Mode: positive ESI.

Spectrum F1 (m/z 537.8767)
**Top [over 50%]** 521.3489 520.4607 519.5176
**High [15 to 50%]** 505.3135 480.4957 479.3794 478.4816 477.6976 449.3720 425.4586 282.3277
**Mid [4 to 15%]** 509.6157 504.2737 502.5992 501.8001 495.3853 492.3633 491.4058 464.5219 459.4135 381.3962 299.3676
Likely inorganic or metal-containing ion. A better scan would help confirm this. Estimated probability 0.78. RT = 86.1 min

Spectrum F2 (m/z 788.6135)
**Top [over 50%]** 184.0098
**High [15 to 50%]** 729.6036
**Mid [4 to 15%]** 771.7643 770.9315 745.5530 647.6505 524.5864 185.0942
Ion formula probably C44H87NO8P+. RT = 86.5 min

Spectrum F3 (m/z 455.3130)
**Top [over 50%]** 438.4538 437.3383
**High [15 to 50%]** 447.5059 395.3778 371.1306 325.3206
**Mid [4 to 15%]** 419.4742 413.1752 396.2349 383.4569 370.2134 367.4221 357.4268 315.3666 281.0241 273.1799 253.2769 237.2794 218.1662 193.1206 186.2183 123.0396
Ion formula probably C27H44NaO4+. A better scan would help confirm this. Much of the strong signal is not assigned to this ion. RT = 86.8 min

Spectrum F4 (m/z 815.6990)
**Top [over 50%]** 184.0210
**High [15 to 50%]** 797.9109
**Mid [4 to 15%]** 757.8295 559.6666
Ion formula probably C47H96N2O6P+. Another ion of the same compound would help confirm this. Much of the strong signal is not assigned to this ion. RT = 87.3 min

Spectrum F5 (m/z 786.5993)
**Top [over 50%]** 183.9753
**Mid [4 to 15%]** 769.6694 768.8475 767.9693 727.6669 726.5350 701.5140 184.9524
Ion formula probably C44H85NO8P+. RT = 87.4 min

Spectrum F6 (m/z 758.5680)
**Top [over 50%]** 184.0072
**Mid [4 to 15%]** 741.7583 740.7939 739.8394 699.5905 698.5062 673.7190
Ion formula probably C42H81NO8P+. Class: Glycerophospholipids. Estimated probability 0.88. RT = 87.5 min

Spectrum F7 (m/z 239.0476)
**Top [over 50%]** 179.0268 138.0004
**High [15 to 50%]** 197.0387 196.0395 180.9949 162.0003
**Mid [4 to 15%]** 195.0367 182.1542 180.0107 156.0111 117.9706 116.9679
Neutral losses: C2H2O to 197.0387, C2H4O2 to 179.0268. Candidate ion formulas, none certain: C10H11N2O3S+ (65% of fragment height). Top candidate: [M+H]+ of C10H10N2O3S. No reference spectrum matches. RT = 87.9 min

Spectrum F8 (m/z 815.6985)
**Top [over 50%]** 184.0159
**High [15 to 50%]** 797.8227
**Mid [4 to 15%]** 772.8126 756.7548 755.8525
Tentatively the lipid SM 42:1;O2 (C47H95N2O6P, [M+H]+). Estimated probability 0.61. RT = 88.3 min

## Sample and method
Sample origin: Papio anubis
Mass spectrometer: LTQ Orbitrap Velos (Thermo Scientific)
Study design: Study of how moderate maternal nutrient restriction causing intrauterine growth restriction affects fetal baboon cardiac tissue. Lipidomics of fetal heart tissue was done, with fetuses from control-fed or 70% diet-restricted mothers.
Sample metadata: material: fetal cardiac tissue
Title: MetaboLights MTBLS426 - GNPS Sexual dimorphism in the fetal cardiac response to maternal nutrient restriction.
